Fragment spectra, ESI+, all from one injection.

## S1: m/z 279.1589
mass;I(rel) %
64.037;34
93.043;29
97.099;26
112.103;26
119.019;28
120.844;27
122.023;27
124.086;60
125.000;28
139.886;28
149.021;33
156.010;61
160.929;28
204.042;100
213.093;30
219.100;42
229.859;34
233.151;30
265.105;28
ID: C16H23O4+; most likely C16H22O4 as [M+H]+. No structure assigned. Retention 7.9 min.

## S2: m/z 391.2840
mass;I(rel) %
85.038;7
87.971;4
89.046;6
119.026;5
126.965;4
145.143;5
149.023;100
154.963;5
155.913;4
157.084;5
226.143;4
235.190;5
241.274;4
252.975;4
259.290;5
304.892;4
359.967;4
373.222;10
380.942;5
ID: Assigned ions: 235.190 C12H27O4+, 149.023 C8H5O3+. C24H39O4+; most likely C24H38O4 as [M+H]+. No structure assigned. Likely class: Benzene and substituted derivatives. Retention 8.7 min.
Ranked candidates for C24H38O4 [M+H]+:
Dioctyl Phthalate, CCCCCCCCOC(=O)c1ccccc1C(=O)OCCCCCCCC 6%
Diisooctyl phthalate, CC(C)CCCCCOC(=O)c1ccccc1C(=O)OCCCCCC(C)C 6%
Di-n-2-propylpentylphthalate, CCCC(CCC)COC(=O)c1ccccc1C(=O)OCC(CCC)CCC 5%
not listed 83%

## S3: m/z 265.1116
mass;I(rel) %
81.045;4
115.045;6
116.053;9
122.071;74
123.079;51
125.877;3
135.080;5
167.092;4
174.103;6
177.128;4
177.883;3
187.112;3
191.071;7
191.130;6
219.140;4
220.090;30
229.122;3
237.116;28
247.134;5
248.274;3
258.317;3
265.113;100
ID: Losses from the precursor: CO to 237.116, CH3NO to 220.090. Small ions: 174.103 C10H12N3+, 135.080 C9H11O+, 122.071 C6H8N3+. Ranked ion formulas (unconfirmed): C12H17N4OS+, score 0.82. Retention 14.7 min.

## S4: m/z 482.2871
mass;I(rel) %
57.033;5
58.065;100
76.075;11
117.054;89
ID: C22H45NO8P+; most likely C22H44NO8P as [M+H]+. No structure assigned. Likely class: Glycerophospholipids. Retention 15.5 min.

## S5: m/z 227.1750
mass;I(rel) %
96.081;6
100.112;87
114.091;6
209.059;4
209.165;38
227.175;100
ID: Losses from the precursor: H2O to 209.165. Tentative composition C12H23N2O2+. This ion alone may not settle the call. Retention 5.0 min.

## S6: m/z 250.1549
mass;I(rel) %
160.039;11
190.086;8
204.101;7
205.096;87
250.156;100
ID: Losses from the precursor: C2H7N to 205.096. Tentative composition C13H20N3O2+. Retention 9.4 min.

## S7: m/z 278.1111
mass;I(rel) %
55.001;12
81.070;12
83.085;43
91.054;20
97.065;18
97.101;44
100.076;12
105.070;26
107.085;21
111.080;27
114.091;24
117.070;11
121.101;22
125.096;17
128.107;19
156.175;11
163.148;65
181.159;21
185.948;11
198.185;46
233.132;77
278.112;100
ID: Tentative composition C12H25BrNO+. This scan alone may not settle the call. Retention 17.3 min.
Ranked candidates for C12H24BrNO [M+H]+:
12-bromododecanamide, NC(=O)CCCCCCCCCCCBr 24%
not listed 76%

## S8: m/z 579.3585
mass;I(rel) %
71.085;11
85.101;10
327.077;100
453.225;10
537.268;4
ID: Small ions: 85.101 C6H13+, 71.085 C5H11+. Retention 23.9 min.

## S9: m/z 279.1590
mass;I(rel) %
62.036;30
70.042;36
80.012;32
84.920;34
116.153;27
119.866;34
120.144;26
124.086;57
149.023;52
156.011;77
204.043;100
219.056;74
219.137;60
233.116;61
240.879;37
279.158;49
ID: Losses from the precursor: C2H4O2 to 219.137. Peaks explained: 219.137 C14H19O2+, 149.023 C8H5O3+. C16H23O4+; most likely C16H22O4 as [M+H]+. No structure assigned. Retention 7.5 min.

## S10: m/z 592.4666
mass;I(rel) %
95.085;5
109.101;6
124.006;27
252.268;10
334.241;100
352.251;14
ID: Small ions: 109.101 C8H13+, 95.085 C7H11+. Retention 22.8 min.

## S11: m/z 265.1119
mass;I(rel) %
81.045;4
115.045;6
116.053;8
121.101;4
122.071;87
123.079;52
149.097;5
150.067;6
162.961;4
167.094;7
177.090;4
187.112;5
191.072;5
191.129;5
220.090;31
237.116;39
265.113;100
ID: Losses from the precursor: CO to 237.116, CH3NO to 220.090. Ranked ion formulas (unconfirmed): C12H17N4OS+, score 0.85. If C12H17N4OS+: main product ions: 237.116 C11H17N4S+, 220.090 C11H14N3S+, 191.129 C10H15N4+, 150.067 C7H8N3O+, 122.071 C6H8N3+, 116.053 C5H10NS+. Retention 12.7 min.

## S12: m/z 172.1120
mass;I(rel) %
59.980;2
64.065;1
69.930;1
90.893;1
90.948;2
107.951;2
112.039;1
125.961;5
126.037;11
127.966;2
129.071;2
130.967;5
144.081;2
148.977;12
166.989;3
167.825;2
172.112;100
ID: Losses from the precursor: C2H4 to 144.081. Small ions: 144.081 C10H10N+. Retention 6.7 min.

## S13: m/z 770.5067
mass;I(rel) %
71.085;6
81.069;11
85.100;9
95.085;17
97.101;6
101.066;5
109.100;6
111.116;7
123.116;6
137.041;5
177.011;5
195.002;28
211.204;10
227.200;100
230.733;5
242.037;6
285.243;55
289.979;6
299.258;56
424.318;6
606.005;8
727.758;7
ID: Small ions: 95.085 C7H11+, 85.100 C6H13+, 81.069 C6H9+. Retention 22.1 min.

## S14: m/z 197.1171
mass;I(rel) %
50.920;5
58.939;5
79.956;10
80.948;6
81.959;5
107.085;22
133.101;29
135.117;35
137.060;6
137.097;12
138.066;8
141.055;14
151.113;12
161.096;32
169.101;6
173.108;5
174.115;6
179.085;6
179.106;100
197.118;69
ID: Losses from the precursor: H2O to 179.106, 2 H2O to 161.096, C4H8 to 141.055, CH2O2 + H2O to 133.101. [M+H]+ of C11H16O3; a weak lead is Loliolide, CC1(C)CC(O)CC2(C)OC(=O)C=C12 or something close to it. Retention 17.0 min.
Ranked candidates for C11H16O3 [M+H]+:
Loliolide, CC1(C)CC(O)CC2(C)OC(=O)C=C12 40%
not listed 60%

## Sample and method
Acquired on: Q Exactive
Study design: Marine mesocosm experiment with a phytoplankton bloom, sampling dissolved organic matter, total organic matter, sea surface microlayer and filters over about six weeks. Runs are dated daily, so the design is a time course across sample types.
Run type: blank
Title: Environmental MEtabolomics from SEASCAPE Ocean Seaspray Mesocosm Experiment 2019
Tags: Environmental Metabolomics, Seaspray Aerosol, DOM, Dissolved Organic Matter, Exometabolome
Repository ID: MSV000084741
